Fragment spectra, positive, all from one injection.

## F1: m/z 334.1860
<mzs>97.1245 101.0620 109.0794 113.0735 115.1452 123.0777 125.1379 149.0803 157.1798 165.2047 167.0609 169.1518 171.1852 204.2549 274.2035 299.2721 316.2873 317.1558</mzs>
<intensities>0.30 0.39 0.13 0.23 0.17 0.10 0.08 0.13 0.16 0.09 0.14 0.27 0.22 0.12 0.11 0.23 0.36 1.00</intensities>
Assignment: The ion is C15H28NO7+. This scan alone may not settle the call. Much of the strong signal is not assigned to this ion. RT = 5.1 min

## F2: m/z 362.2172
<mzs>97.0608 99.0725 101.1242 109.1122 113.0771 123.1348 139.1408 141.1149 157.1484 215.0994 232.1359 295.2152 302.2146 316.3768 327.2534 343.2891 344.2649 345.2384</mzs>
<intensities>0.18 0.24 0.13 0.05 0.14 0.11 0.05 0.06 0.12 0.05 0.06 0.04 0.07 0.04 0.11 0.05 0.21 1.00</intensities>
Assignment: The ion is C17H32NO7+. This scan alone may not settle the call. Much of the strong signal is not assigned to this ion. RT = 5.2 min

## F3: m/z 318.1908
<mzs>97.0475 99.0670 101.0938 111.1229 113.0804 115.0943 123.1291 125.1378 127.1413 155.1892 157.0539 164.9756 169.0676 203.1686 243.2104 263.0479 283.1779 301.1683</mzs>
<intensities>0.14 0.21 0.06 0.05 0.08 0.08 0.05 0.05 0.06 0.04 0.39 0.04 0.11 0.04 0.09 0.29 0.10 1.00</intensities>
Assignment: The ion is C15H28NO6+. This scan alone may not settle the call. RT = 5.2 min

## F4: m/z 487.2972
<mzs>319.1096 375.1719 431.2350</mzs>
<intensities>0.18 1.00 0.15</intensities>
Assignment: Tentatively CC(C)(C)c1cc2c(c(C(C)(C)C)c1)OP(=O)(O)Oc1c(cc(C(C)(C)C)cc1C(C)(C)C)C2 (C29H43O4P, [M+H]+). Likely class: Organic phosphoric acids and derivatives. Estimated probability 0.54. RT = 5.5 min.
Ranked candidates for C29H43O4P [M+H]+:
CC(C)(C)c1cc2c(c(C(C)(C)C)c1)OP(=O)(O)Oc1c(cc(C(C)(C)C)cc1C(C)(C)C)C2 (54%)
CC(C)(C)c1ccc2c(C(C)(C)C)c1Cc1c(C(C)(C)C)ccc(c1C(C)(C)C)OP(=O)(O)O2 (4%)
COP1(=O)Oc2c(cc(C(C)(C)C)cc2C(C)(C)C)-c2cc(C(C)(C)C)cc(C(C)(C)C)c2O1 (4%)
CC(C)(C)c1cc2c(c(C(C)(C)C)c1)Cc1c(cc(C(C)(C)C)cc1C(C)(C)C)OP(=O)(O)O2 (4%)
none of these (34%)
Fragment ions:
431.2350 C25H36O4P+ (C4H8 lost)
375.1719 C21H28O4P+
319.1096 C17H20O4P+

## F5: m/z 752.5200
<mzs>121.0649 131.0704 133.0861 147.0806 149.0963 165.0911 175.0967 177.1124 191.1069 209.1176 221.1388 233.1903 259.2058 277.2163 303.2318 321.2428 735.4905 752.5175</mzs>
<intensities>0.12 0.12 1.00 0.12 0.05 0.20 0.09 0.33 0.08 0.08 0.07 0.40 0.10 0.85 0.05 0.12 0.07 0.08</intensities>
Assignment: By mass alone: 149.0963 C10H13O+, 133.0861 C6H13O3+, 131.0704 C6H11O3+, 121.0649 C8H9O+. Possible markers: 133.0861 (polyethylene glycol unit). Candidate ion formulas, none certain: C42H75NO8P+ 0.49; C44H70N3O7+ 0.40; C40H76NNaO8P+ 0.09. RT = 5.6 min

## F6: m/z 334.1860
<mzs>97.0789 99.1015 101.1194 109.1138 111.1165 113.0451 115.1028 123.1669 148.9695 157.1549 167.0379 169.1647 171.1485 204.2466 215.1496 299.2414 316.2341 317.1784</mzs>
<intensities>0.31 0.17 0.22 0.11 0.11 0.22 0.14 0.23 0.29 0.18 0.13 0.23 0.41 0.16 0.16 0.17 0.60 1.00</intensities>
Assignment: Ion formula probably C15H28NO7+. This scan alone may not settle the call. Much of the strong signal is not assigned to this ion. RT = 5.8 min

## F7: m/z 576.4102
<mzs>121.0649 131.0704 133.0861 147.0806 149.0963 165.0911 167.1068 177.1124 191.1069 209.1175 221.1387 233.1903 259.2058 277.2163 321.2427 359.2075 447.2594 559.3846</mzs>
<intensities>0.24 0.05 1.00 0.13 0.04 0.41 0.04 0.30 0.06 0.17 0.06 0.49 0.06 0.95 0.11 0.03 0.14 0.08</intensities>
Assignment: Tentatively Anapoe-X-114, CC(C)(C)CC(C)(C)c1ccc(OCCOCCOCCOCCOCCOCCOCCOCCO)cc1 (C30H54O9, [M+NH4]+). Likely class: Benzene and substituted derivatives. Estimated probability 0.61. RT = 5.9 min.
Ranked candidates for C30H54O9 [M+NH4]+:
Anapoe-X-114, CC(C)(C)CC(C)(C)c1ccc(OCCOCCOCCOCCOCCOCCOCCOCCO)cc1 (61%)
none of these (39%)
Fragment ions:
559.3846 C30H55O9+ (NH3 lost)
447.2594 C22H39O9+
277.2163 C18H29O2+
259.2058 C18H27O+
233.1903 C16H25O+
221.1387 C10H21O5+
209.1175 C12H17O3+
191.1069 C12H15O2+
177.1124 C8H17O4+
165.0911 C10H13O2+
149.0963 C10H13O+
147.0806 C10H11O+
133.0861 C6H13O3+
131.0704 C6H11O3+
121.0649 C8H9O+

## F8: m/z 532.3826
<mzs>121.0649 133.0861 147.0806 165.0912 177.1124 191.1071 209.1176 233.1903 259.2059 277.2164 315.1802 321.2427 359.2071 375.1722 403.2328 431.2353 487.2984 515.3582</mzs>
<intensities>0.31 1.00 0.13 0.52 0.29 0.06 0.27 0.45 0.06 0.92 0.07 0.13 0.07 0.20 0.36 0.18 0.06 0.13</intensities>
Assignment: [M+NH4]+ of C28H50O8, probably CC(C)(C)CC(C)(C)c1ccc(OCCOCCOCCOCCOCCOCCOCCO)cc1. Likely class: Benzene and substituted derivatives. Estimated probability 0.73. RT = 5.9 min.
Ranked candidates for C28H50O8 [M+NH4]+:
CC(C)(C)CC(C)(C)c1ccc(OCCOCCOCCOCCOCCOCCOCCO)cc1 (73%)
none of these (27%)
Fragment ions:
515.3582 C28H51O8+ (NH3 lost)
403.2328 C20H35O8+ (piece *c1ccc(OCCOCCOCCOCCOCCOCCOCCO)cc1)
359.2071 C18H31O7+
315.1802 C16H27O6+
277.2164 C18H29O2+ (piece *CCOCCOc1ccc(C(C)(C)CC(C)(C)C)cc1)
259.2059 C18H27O+
233.1903 C16H25O+ (piece *CCOc1ccc(C(C)(C)CC(C)(C)C)cc1)
209.1176 C12H17O3+
191.1071 C12H15O2+
165.0912 C10H13O2+
147.0806 C10H11O+
121.0649 C8H9O+

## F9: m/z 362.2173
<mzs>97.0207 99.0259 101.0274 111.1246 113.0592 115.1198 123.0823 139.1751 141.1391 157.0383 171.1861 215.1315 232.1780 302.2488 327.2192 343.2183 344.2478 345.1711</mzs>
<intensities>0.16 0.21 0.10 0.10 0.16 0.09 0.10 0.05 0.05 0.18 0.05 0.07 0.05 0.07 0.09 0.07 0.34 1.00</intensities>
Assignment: The ion is C17H32NO7+. This scan alone may not settle the call. RT = 6.0 min

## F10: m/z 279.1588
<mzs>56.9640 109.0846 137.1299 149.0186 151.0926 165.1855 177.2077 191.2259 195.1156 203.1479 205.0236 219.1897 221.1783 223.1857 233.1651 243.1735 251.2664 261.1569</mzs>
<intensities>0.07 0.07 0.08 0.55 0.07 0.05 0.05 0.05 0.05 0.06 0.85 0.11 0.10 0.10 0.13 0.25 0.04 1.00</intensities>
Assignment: The ion is C16H23O4+. This scan alone may not settle the call. Much of the strong signal is not assigned to this ion. RT = 6.0 min

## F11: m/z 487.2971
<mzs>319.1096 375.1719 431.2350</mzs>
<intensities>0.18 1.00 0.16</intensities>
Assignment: Tentatively CC(C)(C)c1cc2c(c(C(C)(C)C)c1)OP(=O)(O)Oc1c(cc(C(C)(C)C)cc1C(C)(C)C)C2 (C29H43O4P, [M+H]+). Likely class: Organic phosphoric acids and derivatives. Estimated probability 0.54. RT = 6.0 min.
Ranked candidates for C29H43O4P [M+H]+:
CC(C)(C)c1cc2c(c(C(C)(C)C)c1)OP(=O)(O)Oc1c(cc(C(C)(C)C)cc1C(C)(C)C)C2 (54%)
CC(C)(C)c1ccc2c(C(C)(C)C)c1Cc1c(C(C)(C)C)ccc(c1C(C)(C)C)OP(=O)(O)O2 (4%)
COP1(=O)Oc2c(cc(C(C)(C)C)cc2C(C)(C)C)-c2cc(C(C)(C)C)cc(C(C)(C)C)c2O1 (4%)
CC(C)(C)c1cc2c(c(C(C)(C)C)c1)Cc1c(cc(C(C)(C)C)cc1C(C)(C)C)OP(=O)(O)O2 (4%)
none of these (34%)
Fragment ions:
431.2350 C25H36O4P+ (C4H8 lost)
375.1719 C21H28O4P+
319.1096 C17H20O4P+

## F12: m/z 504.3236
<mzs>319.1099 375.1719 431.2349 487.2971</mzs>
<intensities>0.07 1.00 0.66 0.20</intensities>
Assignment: Ion formula probably C29H47NO4P+. Estimated probability 0.59. RT = 6.0 min.
Ranked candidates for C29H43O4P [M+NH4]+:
CC(C)(C)c1cc2c(c(C(C)(C)C)c1)OP(=O)(O)Oc1c(cc(C(C)(C)C)cc1C(C)(C)C)C2 (47%)
none of these (53%)
Fragment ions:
487.2971 C29H44O4P+ (NH3 lost)
431.2349 C25H36O4P+ (C4H11N lost)
375.1719 C21H28O4P+
319.1099 C17H20O4P+

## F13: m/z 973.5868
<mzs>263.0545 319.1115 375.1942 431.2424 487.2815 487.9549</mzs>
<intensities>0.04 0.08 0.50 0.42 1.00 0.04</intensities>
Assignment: Ion formula probably C58H87O8P2+. This scan alone may not settle the call. RT = 6.1 min

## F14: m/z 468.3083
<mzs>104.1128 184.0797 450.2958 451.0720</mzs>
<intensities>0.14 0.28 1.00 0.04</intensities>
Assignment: The ion is C22H47NO7P+. This scan alone may not settle the call. RT = 6.2 min

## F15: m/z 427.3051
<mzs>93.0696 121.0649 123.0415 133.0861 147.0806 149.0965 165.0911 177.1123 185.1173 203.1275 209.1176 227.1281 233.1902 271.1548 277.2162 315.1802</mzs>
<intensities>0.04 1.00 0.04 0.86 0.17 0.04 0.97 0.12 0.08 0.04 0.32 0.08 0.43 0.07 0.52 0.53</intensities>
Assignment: Tentatively CC(C)(C)CC(C)(C)c1ccc(OCCOCCOCCOCCOCCO)cc1 (C24H42O6, [M+H]+). Likely class: Benzene and substituted derivatives. Estimated probability 0.69. RT = 6.3 min.
Ranked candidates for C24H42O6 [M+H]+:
CC(C)(C)CC(C)(C)c1ccc(OCCOCCOCCOCCOCCO)cc1 (69%)
CCCCCC(C)(C)c1ccc(OCCOCCOCCOCCOCCO)cc1 (4%)
none of these (27%)
Fragment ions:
315.1802 C16H27O6+
277.2162 C18H29O2+
271.1548 C14H23O5+
233.1902 C16H25O+
227.1281 C12H19O4+
209.1176 C12H17O3+
203.1275 C10H19O4+
185.1173 C10H17O3+
165.0911 C10H13O2+
149.0965 C10H13O+
147.0806 C10H11O+
121.0649 C8H9O+
93.0696 C7H9+

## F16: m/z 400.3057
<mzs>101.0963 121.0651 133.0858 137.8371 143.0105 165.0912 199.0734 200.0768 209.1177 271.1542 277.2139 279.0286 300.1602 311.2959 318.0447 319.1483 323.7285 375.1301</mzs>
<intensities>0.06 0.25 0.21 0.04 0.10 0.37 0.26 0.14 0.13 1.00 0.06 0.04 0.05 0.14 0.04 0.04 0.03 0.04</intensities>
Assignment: [M+NH4]+ of C22H38O5, probably Triton X-45(n=4), CC(C)(C)CC(C)(C)c1ccc(OCCOCCOCCOCCO)cc1. Likely class: Benzene and substituted derivatives. Estimated probability 0.70. RT = 6.3 min.
Ranked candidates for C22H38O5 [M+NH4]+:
Triton X-45(n=4), CC(C)(C)CC(C)(C)c1ccc(OCCOCCOCCOCCO)cc1 (70%)
none of these (30%)
Fragment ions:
271.1542 C14H23O5+ (piece *c1ccc(OCCOCCOCCOCCO)cc1)
209.1177 C12H17O3+
165.0912 C10H13O2+
121.0651 C8H9O+
101.0963 C6H13O+

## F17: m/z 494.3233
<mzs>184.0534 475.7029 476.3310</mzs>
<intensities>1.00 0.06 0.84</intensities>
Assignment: Ion formula probably C24H49NO7P+. This scan alone may not settle the call. RT = 6.4 min

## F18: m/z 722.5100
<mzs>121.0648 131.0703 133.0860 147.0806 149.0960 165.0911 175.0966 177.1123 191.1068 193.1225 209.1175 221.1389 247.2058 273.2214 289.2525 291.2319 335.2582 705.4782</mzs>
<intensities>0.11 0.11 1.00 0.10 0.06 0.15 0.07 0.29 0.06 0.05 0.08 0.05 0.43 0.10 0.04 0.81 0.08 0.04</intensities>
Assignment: Candidate ion formulas, none certain: C41H73NO7P+ 0.68; C43H68N3O6+ 0.17. Top candidate: [M+H]+ of C41H72NO7P. If C41H73NO7P+: main product ions: 335.2582 C21H35O3+, 291.2319 C19H31O2+, 289.2525 C20H33O+, 273.2214 C19H29O+, 247.2058 C17H27O+, 209.1175 C12H17O3+, 193.1225 C12H17O2+, 191.1068 C12H15O2+, 175.0966 C8H15O4+, 165.0911 C10H13O2+, 149.0960 C10H13O+, 147.0806 C10H11O+, 131.0703 C6H11O3+, 121.0648 C8H9O+. RT = 6.4 min

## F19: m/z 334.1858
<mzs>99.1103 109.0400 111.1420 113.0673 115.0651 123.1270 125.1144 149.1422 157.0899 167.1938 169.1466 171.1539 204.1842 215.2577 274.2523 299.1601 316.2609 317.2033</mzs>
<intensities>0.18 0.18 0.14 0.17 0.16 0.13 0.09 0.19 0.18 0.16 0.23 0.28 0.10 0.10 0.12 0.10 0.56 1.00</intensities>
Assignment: The ion is C15H28NO7+. This scan alone may not settle the call. RT = 6.5 min

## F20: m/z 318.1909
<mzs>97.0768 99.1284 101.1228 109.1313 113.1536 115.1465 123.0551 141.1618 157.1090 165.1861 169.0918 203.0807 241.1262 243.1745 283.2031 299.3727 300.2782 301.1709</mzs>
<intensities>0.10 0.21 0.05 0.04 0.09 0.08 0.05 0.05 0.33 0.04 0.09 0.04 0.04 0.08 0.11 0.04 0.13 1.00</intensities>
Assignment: Ion formula probably C15H28NO6+. This scan alone may not settle the call. Much of the strong signal is not assigned to this ion. RT = 6.5 min

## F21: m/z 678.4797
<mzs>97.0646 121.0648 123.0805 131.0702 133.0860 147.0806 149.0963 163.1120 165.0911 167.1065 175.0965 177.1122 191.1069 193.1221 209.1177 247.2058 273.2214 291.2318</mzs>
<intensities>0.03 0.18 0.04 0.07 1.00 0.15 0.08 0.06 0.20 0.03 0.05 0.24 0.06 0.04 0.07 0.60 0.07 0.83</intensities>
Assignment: [M+NH4]+ of C35H64O11; a weak lead is CCCCCCCCCc1ccc(OCCOCCOCCOCCOCCOCCOCCOCCOCCOCCO)cc1 or something close to it. Likely class: Phenol ethers. Estimated probability 0.53. RT = 6.5 min.
Ranked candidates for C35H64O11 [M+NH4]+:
CCCCCCCCCc1ccc(OCCOCCOCCOCCOCCOCCOCCOCCOCCOCCO)cc1 (34%)
CC(C)CC(C)CC(C)c1ccc(OCCOCCOCCOCCOCCOCCOCCOCCOCCOCCO)cc1 (6%)
CCC(C)CCC(CC)c1ccc(OCCOCCOCCOCCOCCOCCOCCOCCOCCOCCO)cc1 (6%)
CCCCCCC(C)(C)c1ccc(OCCOCCOCCOCCOCCOCCOCCOCCOCCOCCO)cc1 (4%)
CC(C)CCCCCCc1ccc(OCCOCCOCCOCCOCCOCCOCCOCCOCCOCCO)cc1 (3%)
none of these (47%)
Fragment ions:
291.2318 C19H31O2+
273.2214 C19H29O+
247.2058 C17H27O+
209.1177 C12H17O3+
193.1221 C12H17O2+
191.1069 C12H15O2+
177.1122 C8H17O4+
175.0965 C8H15O4+
165.0911 C10H13O2+
163.1120 C11H15O+
149.0963 C10H13O+
147.0806 C10H11O+
133.0860 C6H13O3+
131.0702 C6H11O3+
123.0805 C8H11O+
121.0648 C8H9O+

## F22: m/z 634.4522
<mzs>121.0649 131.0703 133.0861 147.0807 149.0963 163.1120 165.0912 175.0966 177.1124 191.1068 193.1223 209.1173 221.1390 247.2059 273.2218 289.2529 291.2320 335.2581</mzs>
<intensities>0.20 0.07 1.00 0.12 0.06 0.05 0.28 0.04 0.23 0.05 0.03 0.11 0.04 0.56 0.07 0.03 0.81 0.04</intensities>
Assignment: Tentatively Nonoxynol-9, CCCCCCCCCc1ccc(OCCOCCOCCOCCOCCOCCOCCOCCOCCO)cc1 (C33H60O10, [M+NH4]+). Likely class: Phenol ethers. Estimated probability 0.52. RT = 6.6 min.
Ranked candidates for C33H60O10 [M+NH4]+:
Nonoxynol-9, CCCCCCCCCc1ccc(OCCOCCOCCOCCOCCOCCOCCOCCOCCO)cc1 (52%)
CCC(C)CCC(CC)c1ccc(OCCOCCOCCOCCOCCOCCOCCOCCOCCO)cc1 (7%)
CCC(C)CC(C)(CC)c1ccc(OCCOCCOCCOCCOCCOCCOCCOCCOCCO)cc1 (6%)
CCCCCCC(C)(C)c1ccc(OCCOCCOCCOCCOCCOCCOCCOCCOCCO)cc1 (5%)
none of these (30%)
Fragment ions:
335.2581 C21H35O3+
291.2320 C19H31O2+
273.2218 C19H29O+
247.2059 C17H27O+
209.1173 C12H17O3+
191.1068 C12H15O2+
177.1124 C8H17O4+
175.0966 C8H15O4+
165.0912 C10H13O2+
163.1120 C11H15O+
149.0963 C10H13O+
147.0807 C10H11O+
133.0861 C6H13O3+
131.0703 C6H11O3+
121.0649 C8H9O+

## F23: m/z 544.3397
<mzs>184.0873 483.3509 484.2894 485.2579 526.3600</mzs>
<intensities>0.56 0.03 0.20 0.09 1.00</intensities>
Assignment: Ion formula probably C28H51NO7P+. This scan alone may not settle the call. Much of the strong signal is not assigned to this ion. RT = 6.7 min

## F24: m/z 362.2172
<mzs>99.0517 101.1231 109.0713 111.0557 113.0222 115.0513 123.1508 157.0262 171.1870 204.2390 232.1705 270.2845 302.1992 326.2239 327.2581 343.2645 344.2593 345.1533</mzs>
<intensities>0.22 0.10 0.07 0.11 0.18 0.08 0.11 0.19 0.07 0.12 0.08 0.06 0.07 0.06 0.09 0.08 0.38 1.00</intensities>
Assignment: The ion is C17H32NO7+. This scan alone may not settle the call. RT = 6.7 min

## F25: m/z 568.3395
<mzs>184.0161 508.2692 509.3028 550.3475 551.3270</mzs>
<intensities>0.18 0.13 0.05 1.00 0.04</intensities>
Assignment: The ion is C30H51NO7P+. This scan alone may not settle the call. Much of the strong signal is not assigned to this ion. RT = 6.7 min

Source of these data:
Mass spectrometer: LTQ Velos ETD
Method: LC-MS/MS lipidomics, positive mode
Run type: pooled QC
Title: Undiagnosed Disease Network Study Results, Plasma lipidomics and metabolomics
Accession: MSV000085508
